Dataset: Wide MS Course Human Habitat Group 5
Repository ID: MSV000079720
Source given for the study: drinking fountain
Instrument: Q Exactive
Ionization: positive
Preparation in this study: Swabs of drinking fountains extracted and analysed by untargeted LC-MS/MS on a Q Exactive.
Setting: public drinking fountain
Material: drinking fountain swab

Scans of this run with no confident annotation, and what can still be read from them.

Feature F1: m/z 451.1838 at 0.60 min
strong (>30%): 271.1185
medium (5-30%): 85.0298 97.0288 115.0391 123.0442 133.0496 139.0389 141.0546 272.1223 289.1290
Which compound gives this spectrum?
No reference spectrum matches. No confident formula. Fragments with one fitting formula: 123.0442 C7H7O2+, 115.0391 C5H7O3+, 97.0288 C5H5O2+.

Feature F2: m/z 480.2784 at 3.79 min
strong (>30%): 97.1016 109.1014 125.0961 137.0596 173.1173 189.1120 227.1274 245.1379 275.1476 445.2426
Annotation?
Fragments: 227.1274 C12H19O4+, 137.0596 C8H9O2+. Best ion formula, uncertain: C22H42NO10+.

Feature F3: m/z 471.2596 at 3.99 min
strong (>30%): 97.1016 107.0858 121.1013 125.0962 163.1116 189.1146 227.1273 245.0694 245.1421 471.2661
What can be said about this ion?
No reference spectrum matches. Tentative formulas, best first: C25H35N4O5+ (100% of fragment height). Fragments with one fitting formula: 107.0858 C8H11+, 97.1016 C7H13+.

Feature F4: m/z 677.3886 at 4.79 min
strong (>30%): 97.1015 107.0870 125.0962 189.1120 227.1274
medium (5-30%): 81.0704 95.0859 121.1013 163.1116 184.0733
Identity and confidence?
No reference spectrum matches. Tentative formulas, best first: C37H57O11+ (94% of fragment height). The first would be C37H56O11 as [M+H]+. If C37H57O11+: main product ions: 227.1274 C12H19O4+, 189.1120 C9H17O4+, 163.1116 C11H15O+, 97.1015 C7H13+, 95.0859 C7H11+, 81.0704 C6H9+.

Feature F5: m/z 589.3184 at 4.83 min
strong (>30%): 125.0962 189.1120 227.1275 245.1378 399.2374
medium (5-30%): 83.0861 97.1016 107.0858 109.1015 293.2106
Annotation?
Best ion formula, uncertain: C29H49O12+. This ion alone may not settle the call.

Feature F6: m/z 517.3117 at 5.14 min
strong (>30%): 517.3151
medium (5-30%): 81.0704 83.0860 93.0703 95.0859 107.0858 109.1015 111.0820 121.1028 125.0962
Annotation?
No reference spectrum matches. Tentative formulas, best first: C25H45N2O9+ (86% of fragment height). Fragments with one fitting formula: 109.1015 C8H13+, 107.0858 C8H11+, 95.0859 C7H11+, 93.0703 C7H9+, 81.0704 C6H9+.

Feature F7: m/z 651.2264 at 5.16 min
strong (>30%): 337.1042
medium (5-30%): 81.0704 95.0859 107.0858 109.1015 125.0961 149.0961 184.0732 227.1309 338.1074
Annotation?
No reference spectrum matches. No confident formula. Fragments with one fitting formula: 109.1015 C8H13+, 107.0858 C8H11+, 95.0859 C7H11+, 81.0704 C6H9+.

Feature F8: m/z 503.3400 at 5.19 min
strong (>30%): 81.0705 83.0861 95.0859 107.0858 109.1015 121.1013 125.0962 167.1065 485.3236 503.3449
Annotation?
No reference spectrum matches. No confident formula. Fragments with one fitting formula: 109.1015 C8H13+, 107.0858 C8H11+, 95.0859 C7H11+, 83.0861 C6H11+, 81.0705 C6H9+.

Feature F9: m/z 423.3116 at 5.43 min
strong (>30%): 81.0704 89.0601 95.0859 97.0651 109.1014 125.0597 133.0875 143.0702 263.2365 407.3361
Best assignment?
Peaks explained: 125.0597 C7H9O2+, 97.0651 C6H9O+, 95.0859 C7H11+, 81.0704 C6H9+. Ion C25H43O5+, likely [M+H]+ of C25H42O5; structure open.

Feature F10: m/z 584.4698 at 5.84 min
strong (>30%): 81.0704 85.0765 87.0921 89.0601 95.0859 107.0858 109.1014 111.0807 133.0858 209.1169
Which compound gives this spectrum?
Best ion formula, uncertain: C30H66NO9+. This scan alone may not settle the call.

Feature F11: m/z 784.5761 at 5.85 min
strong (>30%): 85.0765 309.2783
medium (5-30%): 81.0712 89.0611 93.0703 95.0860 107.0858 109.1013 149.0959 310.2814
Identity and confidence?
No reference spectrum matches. No confident formula. Fragments with one fitting formula: 109.1013 C8H13+, 107.0858 C8H11+, 95.0860 C7H11+, 93.0703 C7H9+, 85.0765 C4H9N2+.

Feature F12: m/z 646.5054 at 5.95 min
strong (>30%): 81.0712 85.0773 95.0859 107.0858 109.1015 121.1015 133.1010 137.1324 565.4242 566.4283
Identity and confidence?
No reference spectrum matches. Tentative formulas, best first: C39H68NO6+ (75% of fragment height). Fragments with one fitting formula: 137.1324 C10H17+, 109.1015 C8H13+, 107.0858 C8H11+, 95.0859 C7H11+.

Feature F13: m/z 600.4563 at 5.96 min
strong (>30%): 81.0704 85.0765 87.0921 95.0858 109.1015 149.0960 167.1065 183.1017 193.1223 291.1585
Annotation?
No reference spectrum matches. Tentative formulas, best first: C32H62N3O7+ (95% of fragment height). Fragments with one fitting formula: 109.1015 C8H13+, 95.0858 C7H11+, 87.0921 C4H11N2+, 85.0765 C4H9N2+, 81.0704 C6H9+.

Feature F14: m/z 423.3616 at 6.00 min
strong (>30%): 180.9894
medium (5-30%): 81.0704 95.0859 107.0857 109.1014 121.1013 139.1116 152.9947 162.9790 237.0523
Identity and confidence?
Ion formula C30H47O+; adduct and structure open. Likely class: Prenol lipids.

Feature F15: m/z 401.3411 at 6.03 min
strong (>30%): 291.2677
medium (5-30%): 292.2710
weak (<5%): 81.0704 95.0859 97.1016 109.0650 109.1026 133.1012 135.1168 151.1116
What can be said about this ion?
Fragment formulas: 291.2677 C20H35O+, 151.1116 C10H15O+, 81.0704 C6H9+. Best ion formula, uncertain: C27H45O2+.

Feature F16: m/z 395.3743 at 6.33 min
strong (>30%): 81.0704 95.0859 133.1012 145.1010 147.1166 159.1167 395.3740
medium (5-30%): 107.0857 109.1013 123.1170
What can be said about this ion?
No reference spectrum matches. No confident formula. Fragments with one fitting formula: 159.1167 C12H15+, 147.1166 C11H15+, 145.1010 C11H13+, 95.0859 C7H11+, 81.0704 C6H9+.

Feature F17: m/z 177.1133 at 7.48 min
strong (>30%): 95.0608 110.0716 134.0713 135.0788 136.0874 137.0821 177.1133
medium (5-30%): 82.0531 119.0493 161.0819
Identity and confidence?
Ion formula C9H13N4+; adduct and structure open. This scan alone may not settle the call.

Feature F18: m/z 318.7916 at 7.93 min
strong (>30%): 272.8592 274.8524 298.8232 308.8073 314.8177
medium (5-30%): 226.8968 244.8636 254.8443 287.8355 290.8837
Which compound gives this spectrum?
Likely inorganic or metal-containing ion.
